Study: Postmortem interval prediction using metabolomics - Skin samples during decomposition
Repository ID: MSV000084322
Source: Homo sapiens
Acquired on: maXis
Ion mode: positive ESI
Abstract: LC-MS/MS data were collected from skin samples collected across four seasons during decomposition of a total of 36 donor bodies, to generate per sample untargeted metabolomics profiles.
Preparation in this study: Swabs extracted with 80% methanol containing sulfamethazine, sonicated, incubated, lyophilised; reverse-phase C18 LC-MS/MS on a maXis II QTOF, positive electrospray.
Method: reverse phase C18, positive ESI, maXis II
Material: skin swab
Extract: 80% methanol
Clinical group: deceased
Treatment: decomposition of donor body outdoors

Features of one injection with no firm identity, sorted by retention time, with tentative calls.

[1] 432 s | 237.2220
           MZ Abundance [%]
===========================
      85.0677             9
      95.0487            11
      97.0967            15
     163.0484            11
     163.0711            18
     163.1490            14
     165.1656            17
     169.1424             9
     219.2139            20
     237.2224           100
Ion formula C16H29O+; adduct and structure open. A better scan would help confirm this.

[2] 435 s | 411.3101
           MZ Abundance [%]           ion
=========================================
      99.0814            18     C6H11O+
     149.1342            15     C11H17+
     173.1183            17    C9H17O3+
     177.1278           100    C12H17O+
     189.1111            15    C9H17O4+
     195.1384            53   C12H19O2+
     213.1504            19   C12H21O3+
     277.2181            22   C18H29O2+
     293.2106            17   C18H29O3+
     295.2299            13   C18H31O3+
Tentative composition C24H43O5+.

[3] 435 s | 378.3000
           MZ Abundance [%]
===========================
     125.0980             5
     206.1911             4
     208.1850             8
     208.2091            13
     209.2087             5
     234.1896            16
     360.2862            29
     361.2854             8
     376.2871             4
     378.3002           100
Tentative composition C23H40NO3+.

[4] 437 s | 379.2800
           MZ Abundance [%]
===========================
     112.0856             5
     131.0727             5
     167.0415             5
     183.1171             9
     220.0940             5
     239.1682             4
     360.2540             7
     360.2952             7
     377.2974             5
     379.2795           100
Ion formula C21H40NaO4+; adduct and structure open. This ion alone may not settle the call.

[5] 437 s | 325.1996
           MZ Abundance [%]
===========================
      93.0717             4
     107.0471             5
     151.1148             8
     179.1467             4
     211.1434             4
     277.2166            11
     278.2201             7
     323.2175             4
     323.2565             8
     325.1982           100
Tentative composition C16H30NaO5+. This ion alone may not settle the call.

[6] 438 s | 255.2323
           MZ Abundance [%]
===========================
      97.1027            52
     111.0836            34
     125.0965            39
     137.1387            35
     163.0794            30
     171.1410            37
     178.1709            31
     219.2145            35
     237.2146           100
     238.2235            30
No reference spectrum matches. Formula: undetermined. Low-mass fragments fit 97.1027 C7H13+.

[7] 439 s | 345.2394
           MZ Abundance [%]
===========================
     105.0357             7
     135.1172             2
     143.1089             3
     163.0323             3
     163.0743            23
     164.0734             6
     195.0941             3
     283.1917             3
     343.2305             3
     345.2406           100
Tentative composition C20H34NaO3+. This ion alone may not settle the call.

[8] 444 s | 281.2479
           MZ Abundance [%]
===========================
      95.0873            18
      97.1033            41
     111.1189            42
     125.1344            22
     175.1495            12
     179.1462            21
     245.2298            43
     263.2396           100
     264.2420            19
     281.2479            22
Ion formula C18H33O2+; adduct and structure open. A better scan would help confirm this.

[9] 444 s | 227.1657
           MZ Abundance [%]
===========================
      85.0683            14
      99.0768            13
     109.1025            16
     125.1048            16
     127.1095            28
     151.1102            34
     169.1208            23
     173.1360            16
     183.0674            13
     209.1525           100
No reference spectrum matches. Tentative formulas, best first: C13H23O3+, score 0.68. Assuming C13H23O3+: main product ions: 209.1525 C13H21O2+, 169.1208 C10H17O2+, 151.1102 C10H15O+, 109.1025 C8H13+. Losses from the precursor: 3 H2O to 173.1360.

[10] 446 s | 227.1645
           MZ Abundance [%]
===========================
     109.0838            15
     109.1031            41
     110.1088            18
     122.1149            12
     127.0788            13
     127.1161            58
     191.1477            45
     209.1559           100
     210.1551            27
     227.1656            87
Ion C13H23O3+, likely [M+H]+ of C13H22O3; structure open.

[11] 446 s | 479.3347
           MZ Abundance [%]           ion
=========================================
     123.0809            54     C8H11O+
     167.0686            68
     168.1405           100
     183.0989            51  C8H16NaO3+
     195.1395            36   C12H19O2+
     221.1186            42   C13H17O3+
     279.2305            45
     311.1840            43
     325.2004            73
     337.2350            62
Ion C26H48NaO6+, likely [M+Na]+ of C26H48O6; structure open. A better scan would help confirm this.

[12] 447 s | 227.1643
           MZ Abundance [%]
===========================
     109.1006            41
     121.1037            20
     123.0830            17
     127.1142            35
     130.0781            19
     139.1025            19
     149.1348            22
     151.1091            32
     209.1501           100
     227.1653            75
Tentative composition C13H23O3+. A better scan would help confirm this. Some main peaks are unassigned, so the spectrum may be mixed.

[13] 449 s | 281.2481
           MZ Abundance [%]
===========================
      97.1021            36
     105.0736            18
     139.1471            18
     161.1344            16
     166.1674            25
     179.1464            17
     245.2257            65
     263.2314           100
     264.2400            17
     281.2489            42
Tentative composition C18H33O2+. Some main peaks are unassigned, so the spectrum may be mixed.

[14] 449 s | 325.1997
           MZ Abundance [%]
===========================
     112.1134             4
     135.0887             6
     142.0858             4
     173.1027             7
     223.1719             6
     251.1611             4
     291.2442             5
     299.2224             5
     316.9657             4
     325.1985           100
Tentative composition C16H30NaO5+. This ion alone may not settle the call.

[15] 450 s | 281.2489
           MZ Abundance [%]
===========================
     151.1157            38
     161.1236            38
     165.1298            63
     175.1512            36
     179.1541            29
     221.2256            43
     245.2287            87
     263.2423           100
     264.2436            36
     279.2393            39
Tentative composition C18H33O2+. Some main peaks are unassigned, so the spectrum may be mixed.

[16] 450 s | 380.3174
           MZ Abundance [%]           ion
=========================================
      95.0855            15      C7H11+
      96.0935             5
     100.0795            12
     105.0721             6
     109.0998            10      C8H13+
     116.0703            32   C5H10NO2+
     118.0869           100   C5H12NO2+
     123.1181            14      C9H15+
     336.3256            15   C22H42NO+
     378.3221             6
Tentatively the lipid FA 18:2 amide of valine (C23H41NO3, [M+H]+).

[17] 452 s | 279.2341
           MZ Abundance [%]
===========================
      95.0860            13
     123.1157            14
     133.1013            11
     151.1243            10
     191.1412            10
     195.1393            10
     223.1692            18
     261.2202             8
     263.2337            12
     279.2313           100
Ion formula C18H31O2+; adduct and structure open. A better scan would help confirm this.

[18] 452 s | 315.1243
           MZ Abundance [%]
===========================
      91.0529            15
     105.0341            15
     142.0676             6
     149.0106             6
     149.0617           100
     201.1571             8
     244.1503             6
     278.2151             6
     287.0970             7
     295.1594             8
Ion formula C18H19O5+; adduct and structure open. A better scan would help confirm this. Some main peaks are unassigned, so the spectrum may be mixed.

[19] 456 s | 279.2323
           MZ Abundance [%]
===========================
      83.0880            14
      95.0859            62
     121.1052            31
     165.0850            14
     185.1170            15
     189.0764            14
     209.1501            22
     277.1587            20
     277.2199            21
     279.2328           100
Tentative composition C18H31O2+. Some main peaks are unassigned, so the spectrum may be mixed.

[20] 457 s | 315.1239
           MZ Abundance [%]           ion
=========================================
      93.0716             6       C7H9+
     105.0323            13 C7H5O+ benzoyl
     125.1059             5
     137.1309             5
     149.0321            16
     149.0600           100     C9H9O2+
     150.0625            23
     151.1081             7
     155.0981             5
     313.1944             5
[M+H]+ of C18H18O5, probably Diethylene glycol dibenzoate, O=C(OCCOCCOC(=O)c1ccccc1)c1ccccc1. A better scan would help confirm this.
Possible structures for C18H18O5 [M+H]+ (probability): Diethylene glycol dibenzoate, O=C(OCCOCCOC(=O)c1ccccc1)c1ccccc1, p=0.87; not listed, p=0.13

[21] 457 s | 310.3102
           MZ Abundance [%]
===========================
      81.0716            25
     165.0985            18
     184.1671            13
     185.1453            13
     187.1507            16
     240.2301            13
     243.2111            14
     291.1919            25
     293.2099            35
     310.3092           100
Tentative composition C20H40NO+. A better scan would help confirm this. Some main peaks are unassigned, so the spectrum may be mixed.

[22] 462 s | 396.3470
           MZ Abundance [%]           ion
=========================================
      86.0968            29     C5H12N+
      95.0828             3
     132.1031            80   C6H14NO2+
     133.1091             5
     265.2410             4
     278.2508             3
     350.3206             5
     350.3470            10
     378.3427            10
     396.3470           100 C24H46NO3+ (precursor)
Ion C24H46NO3+, likely [M+H]+ of C24H45NO3; structure open. Likely class: Carboxylic acids and derivatives.

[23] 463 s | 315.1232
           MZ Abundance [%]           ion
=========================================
     105.0367            24
     123.1197             8
     135.1069             6
     148.9883             8
     149.0298            22
     149.0586           100     C9H9O2+
     222.1941             6
     248.2151             7
     278.2155             9
     295.1733             7
[M+H]+ of C18H18O5, probably Diethylene glycol dibenzoate, O=C(OCCOCCOC(=O)c1ccccc1)c1ccccc1.
Possible structures for C18H18O5 [M+H]+ (probability): Diethylene glycol dibenzoate, O=C(OCCOCCOC(=O)c1ccccc1)c1ccccc1, p=0.81; not listed, p=0.19

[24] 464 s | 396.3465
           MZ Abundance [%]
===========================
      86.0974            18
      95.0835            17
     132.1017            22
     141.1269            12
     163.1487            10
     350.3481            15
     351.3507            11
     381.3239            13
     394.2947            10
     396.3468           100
Tentative composition C24H46NO3+.

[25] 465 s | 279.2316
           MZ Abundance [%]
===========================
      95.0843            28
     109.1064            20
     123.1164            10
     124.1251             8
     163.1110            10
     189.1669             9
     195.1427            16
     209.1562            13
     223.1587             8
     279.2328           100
Tentative composition C18H31O2+.

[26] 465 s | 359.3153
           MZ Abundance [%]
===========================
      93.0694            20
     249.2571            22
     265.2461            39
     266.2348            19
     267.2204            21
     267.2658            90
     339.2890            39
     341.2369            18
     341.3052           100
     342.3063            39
Ion formula C21H43O4+; adduct and structure open.

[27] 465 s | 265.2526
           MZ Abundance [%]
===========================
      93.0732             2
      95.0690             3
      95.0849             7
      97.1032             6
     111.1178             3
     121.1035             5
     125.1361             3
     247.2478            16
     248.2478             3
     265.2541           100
Ion formula C18H33O+; adduct and structure open.

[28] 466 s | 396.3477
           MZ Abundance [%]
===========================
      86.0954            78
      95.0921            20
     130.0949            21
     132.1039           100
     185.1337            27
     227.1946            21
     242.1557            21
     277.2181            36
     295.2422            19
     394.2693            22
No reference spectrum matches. Formula: undetermined. Low-mass fragments fit 86.0954 C5H12N+. Often a marker: 86.0954 (leucine or isoleucine immonium); isomers are possible.

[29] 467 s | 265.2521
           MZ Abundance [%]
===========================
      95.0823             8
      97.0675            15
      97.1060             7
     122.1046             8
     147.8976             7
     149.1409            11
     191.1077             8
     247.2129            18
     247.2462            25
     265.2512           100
Tentative composition C18H33O+.

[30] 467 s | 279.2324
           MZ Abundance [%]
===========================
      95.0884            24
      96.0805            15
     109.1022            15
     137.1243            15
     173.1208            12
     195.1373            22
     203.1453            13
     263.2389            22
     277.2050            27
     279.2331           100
Tentative composition C18H31O2+.

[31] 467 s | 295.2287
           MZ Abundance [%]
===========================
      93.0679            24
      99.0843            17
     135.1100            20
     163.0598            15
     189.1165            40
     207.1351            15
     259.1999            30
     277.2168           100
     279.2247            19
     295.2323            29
Ion formula C18H31O3+; adduct and structure open. A better scan would help confirm this. Some main peaks are unassigned, so the spectrum may be mixed.

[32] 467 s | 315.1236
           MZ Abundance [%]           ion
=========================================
     148.0334             8
     149.0365            16
     149.0604           100     C9H9O2+
     150.0540            12
     150.0696             9
     170.1265             8
     172.1534             8
     177.0796             9
     278.2116             9
     313.2708            14
[M+H]+ of C18H18O5, probably Diethylene glycol dibenzoate, O=C(OCCOCCOC(=O)c1ccccc1)c1ccccc1. A better scan would help confirm this.
Possible structures for C18H18O5 [M+H]+ (probability): Diethylene glycol dibenzoate, O=C(OCCOCCOC(=O)c1ccccc1)c1ccccc1, p=0.76; not listed, p=0.24

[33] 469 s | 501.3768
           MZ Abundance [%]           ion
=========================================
      95.0865            10      C7H11+
     125.0986            10
     189.1177            21
     227.1295            71   C12H19O4+
     245.1387            65   C12H21O5+
     246.1402            13
     313.2718            35   C19H37O3+
     483.3095            16
     483.3677           100   C28H51O6+
     484.3678            30
Tentative composition C28H53O7+.

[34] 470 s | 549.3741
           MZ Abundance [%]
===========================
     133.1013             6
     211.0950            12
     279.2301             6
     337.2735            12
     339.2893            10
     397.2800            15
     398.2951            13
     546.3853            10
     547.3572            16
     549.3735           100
Ion formula C30H54NaO7+; adduct and structure open. This ion alone may not settle the call.
